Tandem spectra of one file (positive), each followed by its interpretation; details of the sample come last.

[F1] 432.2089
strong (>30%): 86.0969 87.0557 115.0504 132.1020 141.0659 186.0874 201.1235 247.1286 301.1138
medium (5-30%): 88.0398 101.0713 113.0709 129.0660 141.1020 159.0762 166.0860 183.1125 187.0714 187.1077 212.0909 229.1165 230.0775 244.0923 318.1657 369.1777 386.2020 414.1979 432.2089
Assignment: C17H30N5O8+; most likely C17H29N5O8 as [M+H]+. No structure assigned. Likely class: Polypeptides. Retention time: 1.5 min.
Fragment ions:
432.2089 = C17H30N5O8+ precursor
414.1979 = C17H28N5O7+ (H2O lost)
369.1777 = C16H25N4O6+ (CH5NO2 lost)
318.1657 = C13H24N3O6+
230.0775 = C8H12N3O5+
212.0909 = C8H12N4O3+•
201.1235 = C9H17N2O3+
187.1077 = C8H15N2O3+
187.0714 = C7H11N2O4+
186.0874 = C7H12N3O3+
183.1125 = C9H15N2O2+
166.0860 = C9H12NO2+
159.0762 = C6H11N2O3+
141.1020 = C7H13N2O+
141.0659 = C6H9N2O2+
132.1020 = C6H14NO2+
129.0660 = C5H9N2O2+
115.0504 = C4H7N2O2+
113.0709 = C5H9N2O+
101.0713 = C4H9N2O+
88.0398 = C3H6NO2+
87.0557 = C3H7N2O+
86.0969 = C5H12N+

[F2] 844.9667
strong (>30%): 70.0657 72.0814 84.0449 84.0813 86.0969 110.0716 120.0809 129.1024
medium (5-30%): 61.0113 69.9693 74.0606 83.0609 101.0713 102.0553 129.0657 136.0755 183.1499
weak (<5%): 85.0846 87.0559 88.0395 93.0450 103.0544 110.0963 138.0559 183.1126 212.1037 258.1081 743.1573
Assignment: Small ions: 129.1024 C6H13N2O+, 129.0657 C5H9N2O2+, 120.0809 C8H10N+, 110.0716 C5H8N3+, 102.0553 C4H8NO2+, 101.0713 C4H9N2O+, 86.0969 C5H12N+, 84.0813 C5H10N+, 84.0449 C4H6NO+, 83.0609 C4H7N2+, 74.0606 C3H8NO+, 72.0814 C4H10N+, 70.0657 C4H8N+. Possible markers: 120.0809 (phenylalanine immonium), 110.0716 (histidine immonium), 86.0969 (leucine or isoleucine immonium). No formula scored well. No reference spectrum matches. Retention time: 5.3 min.

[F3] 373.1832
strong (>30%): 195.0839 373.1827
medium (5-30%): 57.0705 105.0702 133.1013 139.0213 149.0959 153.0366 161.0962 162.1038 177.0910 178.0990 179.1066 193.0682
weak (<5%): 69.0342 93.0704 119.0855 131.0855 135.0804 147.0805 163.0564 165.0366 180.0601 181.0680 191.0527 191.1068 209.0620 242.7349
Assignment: Formula candidates: C22H29O3S+ 0.87. Under C22H29O3S+: fragment formulas: 195.0839 C11H15OS+, 193.0682 C11H13OS+, 181.0680 C10H13OS+, 179.1066 C11H15O2+, 177.0910 C11H13O2+, 161.0962 C11H13O+, 153.0366 C8H9OS+, 149.0959 C10H13O+, 147.0805 C10H11O+, 139.0213 C7H7OS+, 135.0804 C9H11O+, 133.1013 C10H13+, 119.0855 C9H11+, 105.0702 C8H9+, 93.0704 C7H9+, 69.0342 C4H5O+, 57.0705 C4H9+. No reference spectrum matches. Retention time: 7.7 min.

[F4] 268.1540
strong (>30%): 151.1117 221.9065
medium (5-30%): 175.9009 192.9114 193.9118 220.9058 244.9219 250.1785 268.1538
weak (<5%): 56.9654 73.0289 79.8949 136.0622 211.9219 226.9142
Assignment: Tentative composition C14H22NO4+. Retention time: 5.2 min.
Fragment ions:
268.1538 = C14H22NO4+ precursor
151.1117 = C10H15O+

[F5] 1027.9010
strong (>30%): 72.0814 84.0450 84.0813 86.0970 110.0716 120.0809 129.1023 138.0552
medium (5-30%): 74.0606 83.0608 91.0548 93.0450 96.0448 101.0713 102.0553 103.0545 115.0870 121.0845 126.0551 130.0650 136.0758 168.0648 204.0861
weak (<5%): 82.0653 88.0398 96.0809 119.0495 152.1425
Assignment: Small ions: 138.0552 C7H8NO2+, 130.0650 C9H8N+, 126.0551 C6H8NO2+, 120.0809 C8H10N+, 115.0870 C5H11N2O+, 110.0716 C5H8N3+, 103.0545 C8H7+, 102.0553 C4H8NO2+, 101.0713 C4H9N2O+, 96.0448 C5H6NO+, 93.0450 C5H5N2+, 91.0548 C7H7+, 86.0970 C5H12N+, 84.0813 C5H10N+, 84.0450 C4H6NO+, 83.0608 C4H7N2+, 74.0606 C3H8NO+, 72.0814 C4H10N+. Possible markers: 120.0809 (phenylalanine immonium), 110.0716 (histidine immonium), 91.0548 (benzyl or tropylium). No formula scored well. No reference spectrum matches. Retention time: 5.1 min.

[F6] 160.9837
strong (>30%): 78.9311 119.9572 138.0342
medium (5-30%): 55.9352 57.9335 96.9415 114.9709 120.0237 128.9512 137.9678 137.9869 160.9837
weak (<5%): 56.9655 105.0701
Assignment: Reads as inorganic or metal-containing ion. Retention time: 4.5 min.

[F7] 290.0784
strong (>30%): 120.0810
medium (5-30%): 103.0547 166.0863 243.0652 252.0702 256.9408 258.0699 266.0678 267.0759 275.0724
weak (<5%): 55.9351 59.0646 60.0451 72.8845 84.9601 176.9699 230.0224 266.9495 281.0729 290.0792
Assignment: Small ions: 120.0810 C8H10N+, 103.0547 C8H7+. Possible markers: 120.0810 (phenylalanine immonium). Formula candidates: C11H17NO6P+ 0.28. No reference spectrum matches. Retention time: 2.0 min.

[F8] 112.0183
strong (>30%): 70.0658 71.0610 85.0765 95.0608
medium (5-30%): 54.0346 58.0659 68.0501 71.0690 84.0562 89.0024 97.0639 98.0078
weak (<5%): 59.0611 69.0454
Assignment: No formula scored well. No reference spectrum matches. Retention time: 12.0 min.

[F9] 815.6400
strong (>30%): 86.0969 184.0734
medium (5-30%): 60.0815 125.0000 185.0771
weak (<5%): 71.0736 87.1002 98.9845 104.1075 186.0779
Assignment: Small ions: 86.0969 C5H12N+, 60.0815 C3H10N+. No formula scored well. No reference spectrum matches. Retention time: 9.1 min.

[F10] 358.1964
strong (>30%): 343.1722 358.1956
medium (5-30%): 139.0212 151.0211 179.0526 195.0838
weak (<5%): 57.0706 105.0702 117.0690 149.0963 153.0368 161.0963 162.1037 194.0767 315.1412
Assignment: Formula candidates: C20H28N3OS+ 0.11. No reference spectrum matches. Retention time: 7.6 min.

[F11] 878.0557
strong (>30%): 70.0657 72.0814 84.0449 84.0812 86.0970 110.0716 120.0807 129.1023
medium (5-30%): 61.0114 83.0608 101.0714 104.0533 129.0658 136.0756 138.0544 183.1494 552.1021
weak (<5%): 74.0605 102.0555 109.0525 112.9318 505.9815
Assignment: Small ions: 129.0658 C5H9N2O2+, 120.0807 C8H10N+, 110.0716 C5H8N3+, 101.0714 C4H9N2O+, 86.0970 C5H12N+, 84.0812 C5H10N+, 84.0449 C4H6NO+, 83.0608 C4H7N2+, 72.0814 C4H10N+, 70.0657 C4H8N+. Possible markers: 120.0807 (phenylalanine immonium), 110.0716 (histidine immonium), 86.0970 (leucine or isoleucine immonium). No formula scored well. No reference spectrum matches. Retention time: 5.5 min.

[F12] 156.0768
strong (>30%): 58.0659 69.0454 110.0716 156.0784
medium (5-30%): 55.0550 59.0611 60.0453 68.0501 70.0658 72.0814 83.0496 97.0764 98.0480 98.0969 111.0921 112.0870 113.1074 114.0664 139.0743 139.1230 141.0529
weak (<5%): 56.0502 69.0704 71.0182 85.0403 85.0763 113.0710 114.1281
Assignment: C6H10N3O2+; most likely C6H9N3O2 as [M+H]+. No structure assigned. Retention time: 9.5 min.
Fragment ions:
156.0784 = C6H10N3O2+ precursor
139.0743 = C6H9N3O+•
114.0664 = C4H8N3O+ (C2H2O lost)
113.0710 = C5H9N2O+ (HNCO lost)
112.0870 = C5H10N3+ (CO2 lost)
110.0716 = C5H8N3+ (CH2O2 lost)
97.0764 = C5H9N2+ (CHNO2 lost)
85.0763 = C4H9N2+ (C2HNO2 lost)
85.0403 = C3H5N2O+ (C3H5NO lost)
83.0496 = C5H7O+ (CH3N3O lost)
72.0814 = C4H10N+ (C2N2O2 lost)
70.0658 = C4H8N+ (C2H2N2O2 lost)
69.0704 = C5H9+ (CHN3O2 lost)
69.0454 = C3H5N2+ (C3H5NO2 lost)
68.0501 = C4H6N+ (C2H4N2O2 lost)
60.0453 = C2H6NO+ (C4H4N2O lost)
59.0611 = C2H7N2+ (C4H3NO2 lost)
58.0659 = C3H8N+ (C3H2N2O2 lost)
56.0502 = C3H6N+
55.0550 = C4H7+
Chance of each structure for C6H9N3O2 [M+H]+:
histidine, NC(Cc1c[nH]cn1)C(=O)O (42%)
not listed (58%)

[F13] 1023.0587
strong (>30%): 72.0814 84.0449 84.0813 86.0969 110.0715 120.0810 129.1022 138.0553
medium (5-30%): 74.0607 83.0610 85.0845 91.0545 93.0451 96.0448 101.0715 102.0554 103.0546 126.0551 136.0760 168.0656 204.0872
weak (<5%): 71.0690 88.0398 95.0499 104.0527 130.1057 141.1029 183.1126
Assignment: Small ions: 138.0553 C7H8NO2+, 136.0760 C8H10NO+, 126.0551 C6H8NO2+, 120.0810 C8H10N+, 110.0715 C5H8N3+, 103.0546 C8H7+, 102.0554 C4H8NO2+, 101.0715 C4H9N2O+, 96.0448 C5H6NO+, 93.0451 C5H5N2+, 91.0545 C7H7+, 86.0969 C5H12N+, 84.0813 C5H10N+, 84.0449 C4H6NO+, 83.0610 C4H7N2+, 74.0607 C3H8NO+, 72.0814 C4H10N+. Possible markers: 136.0760 (tyrosine immonium), 120.0810 (phenylalanine immonium), 110.0715 (histidine immonium). No formula scored well. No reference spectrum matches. Retention time: 5.3 min.

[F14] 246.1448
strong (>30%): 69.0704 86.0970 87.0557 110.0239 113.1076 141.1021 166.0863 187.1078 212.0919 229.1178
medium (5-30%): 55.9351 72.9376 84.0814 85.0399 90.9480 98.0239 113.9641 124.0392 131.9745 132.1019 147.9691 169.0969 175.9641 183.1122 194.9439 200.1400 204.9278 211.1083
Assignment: C10H20N3O4+; most likely C10H19N3O4 as [M+H]+. No structure assigned. Likely class: Carboxylic acids and derivatives. Retention time: 0.8 min.
Fragment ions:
211.1083 = C10H15N2O3+ (H2O + NH3 lost)
200.1400 = C9H18N3O2+ (CH2O2 lost)
187.1078 = C8H15N2O3+ (C2H5NO lost)
169.0969 = C8H13N2O2+ (C2H7NO2 lost)
166.0863 = C9H12NO2+ (CH8N2O2 lost)
141.1021 = C7H13N2O+
132.1019 = C6H14NO2+
124.0392 = C6H6NO2+
113.1076 = C6H13N2+
110.0239 = C5H4NO2+
98.0239 = C4H4NO2+
87.0557 = C3H7N2O+
86.0970 = C5H12N+
85.0399 = C3H5N2O+
84.0814 = C5H10N+
69.0704 = C5H9+
Chance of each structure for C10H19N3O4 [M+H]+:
Asparaginyl-Isoleucine, CCC(C)C(NC(=O)C(N)CC(N)=O)C(=O)O (18%)
Asn-Leu, CC(C)CC(NC(=O)C(N)CC(N)=O)C(=O)O (4%)
not listed (78%)

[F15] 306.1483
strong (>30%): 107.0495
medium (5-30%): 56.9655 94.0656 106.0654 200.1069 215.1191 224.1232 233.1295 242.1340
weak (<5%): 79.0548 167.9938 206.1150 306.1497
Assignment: Tentatively 2-[[N-[(2-hydroxyphenyl)methyl]anilino]methyl]phenol, Oc1ccccc1CN(Cc1ccccc1O)c1ccccc1 (C20H19NO2, [M+H]+). Likely class: Benzene and substituted derivatives. Retention time: 5.1 min.
Fragment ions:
306.1497 = C20H20NO2+ precursor
200.1069 = C13H14NO+
107.0495 = C7H7O+
106.0654 = C7H8N+
94.0656 = C6H8N+
Chance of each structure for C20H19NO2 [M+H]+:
2-[[N-[(2-hydroxyphenyl)methyl]anilino]methyl]phenol, Oc1ccccc1CN(Cc1ccccc1O)c1ccccc1 (64%)
not listed (36%)

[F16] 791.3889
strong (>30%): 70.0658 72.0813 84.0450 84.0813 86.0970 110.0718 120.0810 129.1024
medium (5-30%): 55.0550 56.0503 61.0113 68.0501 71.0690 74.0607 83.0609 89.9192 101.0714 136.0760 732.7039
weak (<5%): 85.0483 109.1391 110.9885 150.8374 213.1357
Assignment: Small ions: 136.0760 C8H10NO+, 120.0810 C8H10N+, 110.0718 C5H8N3+, 101.0714 C4H9N2O+, 86.0970 C5H12N+, 84.0813 C5H10N+, 84.0450 C4H6NO+, 83.0609 C4H7N2+, 74.0607 C3H8NO+, 72.0813 C4H10N+, 70.0658 C4H8N+, 68.0501 C4H6N+, 56.0503 C3H6N+, 55.0550 C4H7+. Possible markers: 120.0810 (phenylalanine immonium), 110.0718 (histidine immonium), 86.0970 (leucine or isoleucine immonium). No formula scored well. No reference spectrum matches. Retention time: 5.3 min.

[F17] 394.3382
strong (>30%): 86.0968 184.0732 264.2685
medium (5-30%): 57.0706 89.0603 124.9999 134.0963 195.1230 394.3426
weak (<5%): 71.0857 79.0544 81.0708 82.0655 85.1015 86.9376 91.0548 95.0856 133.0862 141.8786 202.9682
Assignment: Small ions: 134.0963 C9H12N+, 89.0603 C4H9O2+, 86.0968 C5H12N+, 57.0706 C4H9+. No formula scored well. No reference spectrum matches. Retention time: 9.4 min.

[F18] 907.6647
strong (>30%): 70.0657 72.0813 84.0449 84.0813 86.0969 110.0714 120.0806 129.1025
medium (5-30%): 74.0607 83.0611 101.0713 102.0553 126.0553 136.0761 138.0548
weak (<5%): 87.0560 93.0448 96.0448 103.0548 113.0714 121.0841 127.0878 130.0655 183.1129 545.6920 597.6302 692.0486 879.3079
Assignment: Small ions: 136.0761 C8H10NO+, 129.1025 C6H13N2O+, 126.0553 C6H8NO2+, 120.0806 C8H10N+, 110.0714 C5H8N3+, 102.0553 C4H8NO2+, 101.0713 C4H9N2O+, 86.0969 C5H12N+, 84.0813 C5H10N+, 84.0449 C4H6NO+, 83.0611 C4H7N2+, 74.0607 C3H8NO+, 72.0813 C4H10N+, 70.0657 C4H8N+. Possible markers: 120.0806 (phenylalanine immonium), 110.0714 (histidine immonium), 86.0969 (leucine or isoleucine immonium). No formula scored well. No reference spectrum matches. Retention time: 5.3 min.

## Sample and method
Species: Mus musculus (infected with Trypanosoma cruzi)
Acquired on: Q Exactive
Latitude and longitude as deposited: 35.19 N, 97.44 W
Treatment: benznidazole
Method: polar C18, positive mode, Q Exactive
Material: blood plasma
Health: acute Chagas disease
Extract: methanol (100%)
Title: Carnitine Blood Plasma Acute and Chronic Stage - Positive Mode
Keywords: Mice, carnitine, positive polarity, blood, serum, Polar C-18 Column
